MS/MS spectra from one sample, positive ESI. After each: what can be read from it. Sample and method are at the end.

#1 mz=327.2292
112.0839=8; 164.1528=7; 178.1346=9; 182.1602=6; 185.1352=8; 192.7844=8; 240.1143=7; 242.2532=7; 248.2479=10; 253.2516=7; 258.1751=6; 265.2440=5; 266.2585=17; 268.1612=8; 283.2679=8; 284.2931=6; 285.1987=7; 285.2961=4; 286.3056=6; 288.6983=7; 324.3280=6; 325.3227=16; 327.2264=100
The ion is C20H32NaO2+. Another ion of the same compound would help confirm this. Elutes at 9.2 min.

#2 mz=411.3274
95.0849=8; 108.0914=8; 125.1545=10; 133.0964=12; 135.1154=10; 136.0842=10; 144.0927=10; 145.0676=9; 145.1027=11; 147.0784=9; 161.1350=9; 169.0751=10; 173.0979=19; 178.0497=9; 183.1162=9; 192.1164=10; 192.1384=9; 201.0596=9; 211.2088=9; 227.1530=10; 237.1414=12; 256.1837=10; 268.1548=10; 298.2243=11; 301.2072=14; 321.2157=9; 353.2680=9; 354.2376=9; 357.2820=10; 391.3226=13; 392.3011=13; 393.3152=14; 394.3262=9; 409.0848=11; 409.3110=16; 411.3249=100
Ion formula probably C28H43O2+. This scan alone may not settle the call. Elutes at 9.2 min.

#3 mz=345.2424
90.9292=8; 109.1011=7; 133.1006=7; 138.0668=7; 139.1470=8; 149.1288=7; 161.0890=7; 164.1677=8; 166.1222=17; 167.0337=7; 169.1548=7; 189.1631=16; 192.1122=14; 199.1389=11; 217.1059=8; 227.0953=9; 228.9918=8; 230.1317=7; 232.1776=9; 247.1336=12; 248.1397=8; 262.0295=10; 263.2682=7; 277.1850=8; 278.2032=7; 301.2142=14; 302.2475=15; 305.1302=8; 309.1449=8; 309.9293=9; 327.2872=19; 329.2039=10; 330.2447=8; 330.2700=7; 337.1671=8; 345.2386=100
Ion formula probably C20H34NaO3+. Another ion of the same compound would help confirm this. Elutes at 8.4 min.

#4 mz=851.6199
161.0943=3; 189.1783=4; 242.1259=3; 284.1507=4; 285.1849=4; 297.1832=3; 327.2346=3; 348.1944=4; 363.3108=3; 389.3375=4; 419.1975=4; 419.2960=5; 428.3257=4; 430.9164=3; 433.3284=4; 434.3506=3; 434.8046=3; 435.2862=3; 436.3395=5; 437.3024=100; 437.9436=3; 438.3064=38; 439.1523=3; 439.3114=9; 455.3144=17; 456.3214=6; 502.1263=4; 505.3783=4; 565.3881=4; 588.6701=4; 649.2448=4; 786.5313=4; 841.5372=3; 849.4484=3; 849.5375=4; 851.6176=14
Ion formula probably C54H84NaO6+. This scan alone may not settle the call. (p = 0.79). Elutes at 9.2 min.

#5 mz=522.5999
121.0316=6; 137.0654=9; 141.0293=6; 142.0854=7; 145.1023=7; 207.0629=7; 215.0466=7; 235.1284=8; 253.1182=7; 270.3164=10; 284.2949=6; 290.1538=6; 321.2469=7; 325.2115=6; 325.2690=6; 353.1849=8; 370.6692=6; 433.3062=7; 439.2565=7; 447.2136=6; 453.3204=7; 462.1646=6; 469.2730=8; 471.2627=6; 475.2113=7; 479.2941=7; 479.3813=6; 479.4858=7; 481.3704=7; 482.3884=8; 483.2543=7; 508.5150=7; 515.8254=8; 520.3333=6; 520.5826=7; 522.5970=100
Ion formula probably C36H76N+. This scan alone may not settle the call. Elutes at 8.6 min.

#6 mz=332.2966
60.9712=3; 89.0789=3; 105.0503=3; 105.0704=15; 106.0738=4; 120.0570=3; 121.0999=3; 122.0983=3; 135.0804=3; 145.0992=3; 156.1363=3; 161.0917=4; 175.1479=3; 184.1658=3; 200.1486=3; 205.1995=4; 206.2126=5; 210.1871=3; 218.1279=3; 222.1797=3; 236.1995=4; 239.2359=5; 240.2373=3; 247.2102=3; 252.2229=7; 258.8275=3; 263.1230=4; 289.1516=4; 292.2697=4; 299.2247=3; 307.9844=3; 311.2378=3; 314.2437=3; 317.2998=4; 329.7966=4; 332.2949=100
The ion is C22H38NO+. This scan alone may not settle the call. Elutes at 8.8 min.

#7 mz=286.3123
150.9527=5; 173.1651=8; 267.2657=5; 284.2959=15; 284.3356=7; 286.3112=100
The ion is C18H40NO+. This scan alone may not settle the call. Elutes at 9.1 min.

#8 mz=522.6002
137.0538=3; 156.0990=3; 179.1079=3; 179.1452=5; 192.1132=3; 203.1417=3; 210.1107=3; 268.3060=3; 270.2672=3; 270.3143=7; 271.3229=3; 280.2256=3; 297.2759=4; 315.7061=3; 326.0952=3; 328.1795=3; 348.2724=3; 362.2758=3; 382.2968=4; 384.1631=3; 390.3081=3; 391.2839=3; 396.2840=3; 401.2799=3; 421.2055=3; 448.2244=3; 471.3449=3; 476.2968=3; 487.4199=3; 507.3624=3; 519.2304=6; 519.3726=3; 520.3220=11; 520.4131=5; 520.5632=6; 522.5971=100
Ion formula probably C36H76N+. This scan alone may not settle the call. Elutes at 9.1 min.

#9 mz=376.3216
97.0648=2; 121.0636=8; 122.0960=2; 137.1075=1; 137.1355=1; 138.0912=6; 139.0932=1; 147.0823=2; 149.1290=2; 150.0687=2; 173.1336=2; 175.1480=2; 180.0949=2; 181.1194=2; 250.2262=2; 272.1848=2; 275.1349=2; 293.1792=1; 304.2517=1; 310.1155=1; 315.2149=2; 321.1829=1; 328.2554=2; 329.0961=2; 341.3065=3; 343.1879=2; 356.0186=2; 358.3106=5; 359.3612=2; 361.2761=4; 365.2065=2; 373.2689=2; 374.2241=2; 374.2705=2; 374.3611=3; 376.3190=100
Ion formula probably C24H42NO2+. Elutes at 8.6 min.

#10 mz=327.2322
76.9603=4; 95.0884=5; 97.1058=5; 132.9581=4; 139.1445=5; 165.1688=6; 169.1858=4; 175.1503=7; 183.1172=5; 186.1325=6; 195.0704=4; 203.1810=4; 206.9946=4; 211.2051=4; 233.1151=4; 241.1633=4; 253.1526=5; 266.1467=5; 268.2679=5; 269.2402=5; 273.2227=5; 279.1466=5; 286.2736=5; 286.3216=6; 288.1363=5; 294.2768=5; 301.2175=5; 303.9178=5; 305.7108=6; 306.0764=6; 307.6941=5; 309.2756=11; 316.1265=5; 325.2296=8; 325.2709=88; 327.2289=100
Ion formula probably C20H32NaO2+. Another ion of the same compound would help confirm this. Elutes at 8.4 min.

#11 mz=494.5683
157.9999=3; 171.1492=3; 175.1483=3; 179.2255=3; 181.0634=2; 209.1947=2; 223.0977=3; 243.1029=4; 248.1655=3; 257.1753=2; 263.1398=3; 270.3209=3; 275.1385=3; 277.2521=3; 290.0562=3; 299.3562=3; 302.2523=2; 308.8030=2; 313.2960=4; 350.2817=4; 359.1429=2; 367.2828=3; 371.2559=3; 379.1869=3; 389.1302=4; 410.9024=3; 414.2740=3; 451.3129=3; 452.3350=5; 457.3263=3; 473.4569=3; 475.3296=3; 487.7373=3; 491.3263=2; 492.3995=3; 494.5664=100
Ion formula probably C34H72N+. This scan alone may not settle the call. Elutes at 9.2 min.

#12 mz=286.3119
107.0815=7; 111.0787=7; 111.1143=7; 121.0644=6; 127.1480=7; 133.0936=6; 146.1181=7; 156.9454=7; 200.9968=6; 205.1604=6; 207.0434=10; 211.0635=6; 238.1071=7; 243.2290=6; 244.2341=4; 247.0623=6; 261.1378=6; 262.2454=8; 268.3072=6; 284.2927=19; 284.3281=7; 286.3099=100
Ion formula probably C18H40NO+. This scan alone may not settle the call. Elutes at 8.5 min.

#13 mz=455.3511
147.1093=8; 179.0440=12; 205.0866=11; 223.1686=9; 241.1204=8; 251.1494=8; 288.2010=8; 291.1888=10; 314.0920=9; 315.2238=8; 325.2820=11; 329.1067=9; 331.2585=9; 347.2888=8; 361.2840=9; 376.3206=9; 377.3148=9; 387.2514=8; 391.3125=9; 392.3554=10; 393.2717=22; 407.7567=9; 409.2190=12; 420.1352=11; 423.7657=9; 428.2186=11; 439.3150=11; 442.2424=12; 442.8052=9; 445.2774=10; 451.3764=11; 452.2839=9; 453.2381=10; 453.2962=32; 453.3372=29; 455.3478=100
Ion formula probably C30H47O3+. This scan alone may not settle the call. Elutes at 8.1 min.

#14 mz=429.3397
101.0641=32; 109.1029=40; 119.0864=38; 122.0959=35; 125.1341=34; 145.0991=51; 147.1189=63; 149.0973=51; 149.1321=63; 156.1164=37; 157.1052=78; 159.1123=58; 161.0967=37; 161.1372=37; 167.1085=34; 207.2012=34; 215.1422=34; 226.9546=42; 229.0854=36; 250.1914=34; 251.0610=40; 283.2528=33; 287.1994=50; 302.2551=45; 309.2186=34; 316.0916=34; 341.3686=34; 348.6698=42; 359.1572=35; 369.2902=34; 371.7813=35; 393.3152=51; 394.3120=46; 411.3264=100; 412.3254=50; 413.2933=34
Ion formula probably C28H45O3+. Elutes at 9.3 min.

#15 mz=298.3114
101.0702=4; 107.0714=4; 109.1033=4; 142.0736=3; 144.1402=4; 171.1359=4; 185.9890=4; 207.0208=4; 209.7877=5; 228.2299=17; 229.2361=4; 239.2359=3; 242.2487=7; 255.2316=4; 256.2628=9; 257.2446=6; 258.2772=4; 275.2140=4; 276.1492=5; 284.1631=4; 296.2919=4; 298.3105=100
Ion formula probably C19H40NO+. Elutes at 9.0 min.

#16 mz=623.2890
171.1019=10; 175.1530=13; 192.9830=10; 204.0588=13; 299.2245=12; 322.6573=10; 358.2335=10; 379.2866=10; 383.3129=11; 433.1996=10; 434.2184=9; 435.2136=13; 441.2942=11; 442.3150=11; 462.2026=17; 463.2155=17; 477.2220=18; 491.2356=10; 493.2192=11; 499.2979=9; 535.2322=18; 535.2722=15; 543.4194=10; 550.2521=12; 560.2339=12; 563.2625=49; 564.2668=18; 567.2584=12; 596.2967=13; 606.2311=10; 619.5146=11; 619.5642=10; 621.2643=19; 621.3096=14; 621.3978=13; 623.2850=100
C36H39N4O6+; most likely C36H38N4O6 as [M+H]+. No structure assigned. Likely class: Tetrapyrroles and derivatives. This scan alone may not settle the call. (p = 0.86). Elutes at 9.3 min.
Annotated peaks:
  171.1019: C9H15O3+
  491.2356: C32H31N2O3+
  493.2192: C30H29N4O3+
  535.2322: C32H31N4O4+ (C4H8O2 lost)
  535.2722: C33H35N4O3+ (C3H4O3 lost)
  550.2521: C35H36NO5+ (CH3N3O lost)
  563.2625: C34H35N4O4+ (C2H4O2 lost)
  567.2584: C33H35N4O5+ (C3H4O lost)
  623.2850: C36H39N4O6+ (precursor)

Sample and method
Species: Cyanobacteria
Acquired on: maXis
Preparation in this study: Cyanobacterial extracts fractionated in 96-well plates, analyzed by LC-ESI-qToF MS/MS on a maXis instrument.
Method: LC-ESI-qToF MS/MS, maXis
Dataset: Cyanobacteria
